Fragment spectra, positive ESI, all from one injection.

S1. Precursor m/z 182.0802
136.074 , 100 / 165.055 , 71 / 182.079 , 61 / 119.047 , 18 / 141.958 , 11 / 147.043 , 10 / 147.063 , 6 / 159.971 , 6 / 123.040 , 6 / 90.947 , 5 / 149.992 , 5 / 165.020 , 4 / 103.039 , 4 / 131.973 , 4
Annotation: Best structure, with high confidence: Tyrosine, NC(Cc1ccc(O)cc1)C(=O)O (C9H11NO3, [M+H]+). Likely class: Carboxylic acids and derivatives. This scan alone may not settle the call. Elutes at 0.6 min.
Possible structures for C9H11NO3 [M+H]+ (probability): Tyrosine, NC(Cc1ccc(O)cc1)C(=O)O 0.91; none of these 0.09
Peaks: 182.079 C9H12NO3+ precursor; 165.055 C9H9O3+ (NH3 lost); 147.043 C9H7O2+ (H2O + NH3 lost); 136.074 C8H10NO+ tyrosine immonium; 103.039 C4H7O3+ (C5H5N lost)

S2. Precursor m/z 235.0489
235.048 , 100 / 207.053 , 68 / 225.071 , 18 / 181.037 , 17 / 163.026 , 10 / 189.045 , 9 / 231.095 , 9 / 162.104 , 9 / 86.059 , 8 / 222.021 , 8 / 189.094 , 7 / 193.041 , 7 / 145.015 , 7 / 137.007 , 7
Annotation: Likely metal adduct ion. This scan alone may not settle the call. Elutes at 0.7 min.

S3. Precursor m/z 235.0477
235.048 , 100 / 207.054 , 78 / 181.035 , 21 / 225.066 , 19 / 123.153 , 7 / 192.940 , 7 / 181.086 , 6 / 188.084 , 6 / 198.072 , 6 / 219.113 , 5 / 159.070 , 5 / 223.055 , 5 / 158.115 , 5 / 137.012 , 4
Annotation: Likely metal adduct ion. This scan alone may not settle the call. Elutes at 0.7 min.

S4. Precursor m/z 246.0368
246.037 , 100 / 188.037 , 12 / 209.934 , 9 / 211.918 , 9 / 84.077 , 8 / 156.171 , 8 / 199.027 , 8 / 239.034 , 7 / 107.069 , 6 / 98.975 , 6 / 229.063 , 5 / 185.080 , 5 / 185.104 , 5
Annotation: Ion formula probably C10H9NNaO5+. This ion alone may not settle the call. Elutes at 0.7 min.

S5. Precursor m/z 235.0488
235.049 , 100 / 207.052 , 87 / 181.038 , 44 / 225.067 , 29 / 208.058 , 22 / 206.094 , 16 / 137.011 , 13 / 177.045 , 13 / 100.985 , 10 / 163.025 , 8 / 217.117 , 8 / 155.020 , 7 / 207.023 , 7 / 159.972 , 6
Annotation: Likely metal adduct ion. This scan alone may not settle the call. Elutes at 0.7 min.

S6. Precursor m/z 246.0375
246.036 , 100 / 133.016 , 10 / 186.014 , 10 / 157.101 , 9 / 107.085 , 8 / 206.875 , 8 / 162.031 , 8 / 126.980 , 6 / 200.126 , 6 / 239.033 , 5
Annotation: Composition C10H9NNaO5+; not identified further. This ion alone may not settle the call. Elutes at 0.7 min.

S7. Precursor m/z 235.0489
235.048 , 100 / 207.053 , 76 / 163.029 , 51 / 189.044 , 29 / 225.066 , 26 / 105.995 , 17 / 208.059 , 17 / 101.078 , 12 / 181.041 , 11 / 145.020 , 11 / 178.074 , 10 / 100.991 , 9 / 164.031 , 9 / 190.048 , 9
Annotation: Likely metal adduct ion. Elutes at 0.7 min.

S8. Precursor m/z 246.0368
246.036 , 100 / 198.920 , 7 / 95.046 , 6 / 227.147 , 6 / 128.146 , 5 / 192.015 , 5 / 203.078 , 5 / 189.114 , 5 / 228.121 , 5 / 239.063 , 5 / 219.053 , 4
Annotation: Composition C10H9NNaO5+; not identified further. This ion alone may not settle the call. Elutes at 0.8 min.

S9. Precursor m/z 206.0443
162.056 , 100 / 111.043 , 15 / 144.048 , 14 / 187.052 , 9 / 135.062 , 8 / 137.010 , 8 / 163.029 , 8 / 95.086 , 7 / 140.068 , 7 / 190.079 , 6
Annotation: Ion formula probably C10H8NO4+. This scan alone may not settle the call. Elutes at 0.8 min.

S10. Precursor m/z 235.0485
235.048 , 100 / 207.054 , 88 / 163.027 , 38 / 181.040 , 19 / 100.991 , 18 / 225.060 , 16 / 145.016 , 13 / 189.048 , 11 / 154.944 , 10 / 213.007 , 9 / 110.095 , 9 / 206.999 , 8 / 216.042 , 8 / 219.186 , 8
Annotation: Likely metal adduct ion. Elutes at 0.8 min.

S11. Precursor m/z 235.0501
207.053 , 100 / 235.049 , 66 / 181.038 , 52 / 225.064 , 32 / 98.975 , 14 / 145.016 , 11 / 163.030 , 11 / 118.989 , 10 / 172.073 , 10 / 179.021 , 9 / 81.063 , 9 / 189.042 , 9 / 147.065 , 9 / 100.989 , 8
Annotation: Likely metal adduct ion. This scan alone may not settle the call. Elutes at 0.8 min.

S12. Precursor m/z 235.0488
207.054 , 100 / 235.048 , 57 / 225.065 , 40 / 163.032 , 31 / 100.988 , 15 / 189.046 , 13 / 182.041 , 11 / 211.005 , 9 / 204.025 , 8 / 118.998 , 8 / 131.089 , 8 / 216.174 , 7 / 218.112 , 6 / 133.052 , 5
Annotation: Likely metal adduct ion. Elutes at 0.8 min.

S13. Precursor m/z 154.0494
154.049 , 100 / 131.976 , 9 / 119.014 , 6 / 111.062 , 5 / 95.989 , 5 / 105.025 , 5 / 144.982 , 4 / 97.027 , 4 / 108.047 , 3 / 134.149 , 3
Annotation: Ion formula probably C7H8NO3+. Elutes at 1.1 min.

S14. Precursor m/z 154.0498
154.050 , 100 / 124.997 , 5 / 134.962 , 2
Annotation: Composition C7H8NO3+; not identified further. This scan alone may not settle the call. Elutes at 1.1 min.

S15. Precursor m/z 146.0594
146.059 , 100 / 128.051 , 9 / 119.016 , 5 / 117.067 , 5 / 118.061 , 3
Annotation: Ion formula probably C9H8NO+. This scan alone may not settle the call. Elutes at 1.5 min.

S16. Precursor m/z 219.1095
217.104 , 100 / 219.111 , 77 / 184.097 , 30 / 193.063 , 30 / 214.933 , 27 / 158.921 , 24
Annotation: Ion formula probably C10H16N2NaO2+. This ion alone may not settle the call. Elutes at 1.7 min.

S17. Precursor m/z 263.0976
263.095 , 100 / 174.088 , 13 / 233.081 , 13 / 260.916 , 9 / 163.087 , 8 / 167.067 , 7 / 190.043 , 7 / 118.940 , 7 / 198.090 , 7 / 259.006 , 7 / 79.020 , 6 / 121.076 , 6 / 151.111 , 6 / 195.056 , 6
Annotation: Ion formula probably C12H15N4OS+. This scan alone may not settle the call. Elutes at 1.9 min.

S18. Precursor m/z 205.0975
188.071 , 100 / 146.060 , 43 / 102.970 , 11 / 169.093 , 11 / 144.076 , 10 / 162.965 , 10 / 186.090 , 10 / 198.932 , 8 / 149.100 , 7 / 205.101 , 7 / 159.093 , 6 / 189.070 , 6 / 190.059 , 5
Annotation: Likely Tryptophan, NC(Cc1c[nH]c2ccccc12)C(=O)O (C11H12N2O2, [M+H]+). Likely class: Indoles and derivatives. This scan alone may not settle the call. Elutes at 2.0 min.
Possible structures for C11H12N2O2 [M+H]+ (probability): Tryptophan, NC(Cc1c[nH]c2ccccc12)C(=O)O 0.75; 2-(1H-indol-3-ylmethylamino)acetic acid, O=C(O)CNCc1c[nH]c2ccccc12 0.03; none of these 0.22
Peaks: 188.071 C11H10NO2+ (NH3 lost); 146.060 C9H8NO+ (C2H5NO lost)

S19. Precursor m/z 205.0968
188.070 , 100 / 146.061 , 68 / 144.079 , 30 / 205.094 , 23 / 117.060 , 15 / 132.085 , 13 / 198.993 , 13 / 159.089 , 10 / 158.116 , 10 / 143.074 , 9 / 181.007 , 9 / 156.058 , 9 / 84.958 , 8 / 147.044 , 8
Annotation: Likely Tryptophan, NC(Cc1c[nH]c2ccccc12)C(=O)O (C11H12N2O2, [M+H]+). This scan alone may not settle the call. Elutes at 2.0 min.
Possible structures for C11H12N2O2 [M+H]+ (probability): Tryptophan, NC(Cc1c[nH]c2ccccc12)C(=O)O 0.84; none of these 0.16
Peaks: 188.070 C11H10NO2+ (NH3 lost); 147.044 C9H7O2+ (C2H6N2 lost); 146.061 C9H8NO+ (C2H5NO lost); 144.079 C10H10N+ (CH3NO2 lost)

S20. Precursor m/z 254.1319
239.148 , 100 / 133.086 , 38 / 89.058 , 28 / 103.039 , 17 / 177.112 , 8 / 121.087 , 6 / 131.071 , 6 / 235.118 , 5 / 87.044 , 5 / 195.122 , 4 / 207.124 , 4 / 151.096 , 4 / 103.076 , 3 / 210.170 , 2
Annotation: No confident match or formula. Elutes at 2.2 min.

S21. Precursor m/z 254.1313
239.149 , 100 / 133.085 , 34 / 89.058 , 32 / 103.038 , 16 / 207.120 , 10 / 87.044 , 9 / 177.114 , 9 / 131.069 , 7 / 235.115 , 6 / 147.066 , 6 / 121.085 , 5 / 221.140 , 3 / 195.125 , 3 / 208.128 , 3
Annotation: No annotation. Elutes at 2.2 min.

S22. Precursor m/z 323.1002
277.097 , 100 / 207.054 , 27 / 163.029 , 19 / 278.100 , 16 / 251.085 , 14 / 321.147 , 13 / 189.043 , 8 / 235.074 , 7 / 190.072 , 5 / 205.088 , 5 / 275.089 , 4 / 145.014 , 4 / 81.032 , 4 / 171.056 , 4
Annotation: Likely metal adduct ion. Elutes at 2.2 min.

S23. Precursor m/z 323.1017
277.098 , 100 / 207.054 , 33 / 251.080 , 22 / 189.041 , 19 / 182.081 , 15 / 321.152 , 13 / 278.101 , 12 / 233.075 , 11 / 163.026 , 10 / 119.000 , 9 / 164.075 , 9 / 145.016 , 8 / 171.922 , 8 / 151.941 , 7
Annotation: Ion formula probably C18H15N2O4+. This scan alone may not settle the call. Elutes at 2.2 min.
Peaks: 277.098 C17H13N2O2+ (CH2O2 lost); 251.080 C15H11N2O2+ (C3H4O2 lost); 207.054 C13H7N2O+; 189.041 C10H7NO3+•; 163.026 C8H5NO3+•

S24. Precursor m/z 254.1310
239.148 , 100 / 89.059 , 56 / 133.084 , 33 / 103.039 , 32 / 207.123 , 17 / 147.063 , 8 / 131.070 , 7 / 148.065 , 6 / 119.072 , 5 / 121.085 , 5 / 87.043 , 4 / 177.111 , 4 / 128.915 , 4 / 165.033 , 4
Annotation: No confident match or formula. Elutes at 2.2 min.

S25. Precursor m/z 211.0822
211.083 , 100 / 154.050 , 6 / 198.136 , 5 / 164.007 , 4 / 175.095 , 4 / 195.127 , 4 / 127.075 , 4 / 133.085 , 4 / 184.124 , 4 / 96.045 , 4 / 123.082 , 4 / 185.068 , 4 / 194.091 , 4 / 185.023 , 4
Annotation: Composition C8H11N4O3+; not identified further. This scan alone may not settle the call. Elutes at 2.3 min.

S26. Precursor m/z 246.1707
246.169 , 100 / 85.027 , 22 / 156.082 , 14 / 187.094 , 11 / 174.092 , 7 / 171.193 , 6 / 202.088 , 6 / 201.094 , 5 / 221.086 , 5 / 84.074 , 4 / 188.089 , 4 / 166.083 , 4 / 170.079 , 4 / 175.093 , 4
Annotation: Ion formula probably C12H24NO4+. Elutes at 2.3 min.

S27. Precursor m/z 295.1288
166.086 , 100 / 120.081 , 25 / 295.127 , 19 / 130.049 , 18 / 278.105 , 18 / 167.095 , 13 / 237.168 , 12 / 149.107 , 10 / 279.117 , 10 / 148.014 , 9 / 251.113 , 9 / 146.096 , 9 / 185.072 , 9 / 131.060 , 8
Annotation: Likely Glutamylphenylalanine, NC(CCC(=O)NC(Cc1ccccc1)C(=O)O)C(=O)O (C14H18N2O5, [M+H]+). Likely class: Carboxylic acids and derivatives. Elutes at 2.3 min.
Possible structures for C14H18N2O5 [M+H]+ (probability): Glutamylphenylalanine, NC(CCC(=O)NC(Cc1ccccc1)C(=O)O)C(=O)O 0.77; NC(=O)CCC(NC(Cc1ccccc1)C(=O)O)C(=O)O 0.16; none of these 0.07
Peaks: 295.127 C14H19N2O5+ precursor; 185.072 C11H9N2O+; 167.095 C9H13NO2+•; 166.086 C9H12NO2+ from *NC(Cc1ccccc1)C(=O)O; 149.107 C9H13N2+; 146.096 C10H12N+; 131.060 C8H7N2+; 130.049 C5H8NO3+ from *C(=O)CCC(N)C(=O)O; 120.081 C8H10N+ phenylalanine immonium

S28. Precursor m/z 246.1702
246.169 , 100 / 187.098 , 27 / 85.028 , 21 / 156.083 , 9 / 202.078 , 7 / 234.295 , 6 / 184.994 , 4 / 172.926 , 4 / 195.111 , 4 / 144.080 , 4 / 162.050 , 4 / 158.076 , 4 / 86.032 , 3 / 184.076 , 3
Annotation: Composition C12H24NO4+; not identified further. Elutes at 2.3 min.

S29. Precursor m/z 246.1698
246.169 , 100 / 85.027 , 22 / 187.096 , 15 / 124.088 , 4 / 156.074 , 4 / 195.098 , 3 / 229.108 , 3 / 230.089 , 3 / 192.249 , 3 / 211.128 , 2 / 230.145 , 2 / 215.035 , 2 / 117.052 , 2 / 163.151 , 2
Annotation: Ion formula probably C12H24NO4+. Elutes at 2.3 min.

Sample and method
Sample origin: Homo sapiens
MS platform: maXis
Study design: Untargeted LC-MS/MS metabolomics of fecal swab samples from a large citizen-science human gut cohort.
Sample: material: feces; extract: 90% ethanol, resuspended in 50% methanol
Study: AmericanGut3K dataset
